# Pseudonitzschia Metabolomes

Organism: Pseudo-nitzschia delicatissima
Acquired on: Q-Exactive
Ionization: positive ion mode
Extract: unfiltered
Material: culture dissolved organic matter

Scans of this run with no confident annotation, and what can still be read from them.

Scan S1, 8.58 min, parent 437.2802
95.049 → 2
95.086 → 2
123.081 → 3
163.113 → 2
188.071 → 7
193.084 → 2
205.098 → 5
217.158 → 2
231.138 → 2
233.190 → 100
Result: Ranked ion formulas (unconfirmed): C27H37N2O3+ (score 0.66, explains 86%). The first would be C27H36N2O3 as [M+H]+. Under C27H37N2O3+: main product ions: 233.190 C16H25O+, 205.098 C11H13N2O2+, 188.071 C11H10NO2+.

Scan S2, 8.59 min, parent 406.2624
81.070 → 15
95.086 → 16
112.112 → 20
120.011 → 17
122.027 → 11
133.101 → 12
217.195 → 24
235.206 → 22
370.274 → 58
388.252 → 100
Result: Neutral losses: H2O to 388.252. Small ions: 133.101 C10H13+, 112.112 C7H14N+, 95.086 C7H11+, 81.070 C6H9+.

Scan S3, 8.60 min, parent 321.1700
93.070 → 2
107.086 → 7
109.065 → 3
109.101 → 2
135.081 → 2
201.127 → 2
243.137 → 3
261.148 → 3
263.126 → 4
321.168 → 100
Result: Neutral losses: C2H4O2 to 261.148. Small ions: 135.081 C9H11O+, 109.101 C8H13+, 109.065 C7H9O+, 107.086 C8H11+, 93.070 C7H9+.
